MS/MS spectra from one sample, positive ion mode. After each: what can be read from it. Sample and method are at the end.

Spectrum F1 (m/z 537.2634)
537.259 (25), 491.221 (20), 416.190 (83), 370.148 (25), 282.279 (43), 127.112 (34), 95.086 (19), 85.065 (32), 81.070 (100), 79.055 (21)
Assigned ions: 416.190 C23H30NO4S+, 282.279 C18H36NO+, 81.070 C6H9+. Best ion formula, uncertain: C27H41N2O7S+. Retention time: 13.9 min.

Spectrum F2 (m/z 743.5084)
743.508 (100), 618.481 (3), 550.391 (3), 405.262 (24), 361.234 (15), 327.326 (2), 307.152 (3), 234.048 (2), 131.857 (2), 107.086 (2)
By mass alone: 107.086 C8H11+. Retention time: 14.8 min.

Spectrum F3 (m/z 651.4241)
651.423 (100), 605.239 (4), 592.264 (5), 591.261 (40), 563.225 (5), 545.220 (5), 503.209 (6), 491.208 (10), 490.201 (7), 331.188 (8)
No annotation. Retention time: 14.2 min.

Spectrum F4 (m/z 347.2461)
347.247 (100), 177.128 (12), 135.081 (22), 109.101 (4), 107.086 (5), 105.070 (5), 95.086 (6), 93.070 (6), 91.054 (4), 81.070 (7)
By mass alone: 135.081 C9H11O+, 105.070 C8H9+, 95.086 C7H11+, 93.070 C7H9+, 81.070 C6H9+. Retention time: 13.7 min.

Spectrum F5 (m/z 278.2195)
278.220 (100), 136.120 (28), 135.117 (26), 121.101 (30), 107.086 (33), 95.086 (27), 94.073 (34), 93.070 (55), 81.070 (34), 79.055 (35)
Tentatively the lipid FA 18:3;O (C18H30O3, [M+H-H2O]+). What was isolated is the M+1 isotope of that ion. Retention time: 13.7 min.

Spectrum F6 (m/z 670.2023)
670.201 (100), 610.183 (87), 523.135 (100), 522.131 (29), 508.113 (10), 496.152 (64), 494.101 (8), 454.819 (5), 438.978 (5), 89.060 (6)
Precursor loses C2H4O2 to 610.183. By mass alone: 89.060 C4H9O2+. Retention time: 15.2 min.

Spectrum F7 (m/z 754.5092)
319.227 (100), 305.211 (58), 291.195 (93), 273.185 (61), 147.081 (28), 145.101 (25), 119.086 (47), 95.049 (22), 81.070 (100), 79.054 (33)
Candidate ion formulas, none certain: C41H72NO11+ (score 0.62, explains 100%). By mass alone: 145.101 C11H13+, 119.086 C9H11+, 95.049 C6H7O+, 81.070 C6H9+, 79.054 C6H7+. Retention time: 14.0 min.

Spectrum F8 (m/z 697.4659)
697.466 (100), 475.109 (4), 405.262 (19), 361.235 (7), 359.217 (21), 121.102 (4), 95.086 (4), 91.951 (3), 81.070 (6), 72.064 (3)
By mass alone: 121.102 C9H13+, 95.086 C7H11+, 81.070 C6H9+. Retention time: 14.7 min.

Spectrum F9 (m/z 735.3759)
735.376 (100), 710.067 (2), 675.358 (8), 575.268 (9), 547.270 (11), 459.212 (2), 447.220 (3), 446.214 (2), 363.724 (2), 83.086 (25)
Precursor loses C2H4O2 to 675.358. By mass alone: 83.086 C6H11+. Retention time: 14.7 min.

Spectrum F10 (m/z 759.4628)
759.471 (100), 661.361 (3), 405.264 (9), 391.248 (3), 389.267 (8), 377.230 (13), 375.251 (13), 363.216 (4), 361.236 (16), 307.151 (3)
Candidate ion formulas, none certain: C38H67N2O13+ (score 0.10, explains 92%). Retention time: 14.0 min.

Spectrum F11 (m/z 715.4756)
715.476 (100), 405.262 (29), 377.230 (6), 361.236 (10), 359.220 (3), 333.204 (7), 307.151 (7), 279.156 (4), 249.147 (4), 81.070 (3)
Fragments: 405.262 C22H38NaO5+, 307.151 C15H24NaO5+. Best ion formula, uncertain: C40H68NaO9+. Retention time: 14.2 min.

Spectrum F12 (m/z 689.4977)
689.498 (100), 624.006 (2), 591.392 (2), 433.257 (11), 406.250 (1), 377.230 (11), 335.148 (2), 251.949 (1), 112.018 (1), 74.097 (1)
Peaks explained: 433.257 C23H38NaO6+, 377.230 C20H34NaO5+. Best ion formula, uncertain: C39H70NaO8+. Retention time: 15.3 min.

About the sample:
Species named by the depositors: Solanum lycopersicum
Mass spectrometer: Q Exactive
Study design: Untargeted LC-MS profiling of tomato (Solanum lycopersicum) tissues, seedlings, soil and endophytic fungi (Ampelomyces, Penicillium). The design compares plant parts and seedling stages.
Extract: methanol-water (1:1)
Material: soil
Method: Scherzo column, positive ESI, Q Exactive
Study: Tomato Endophyte Positive Mode
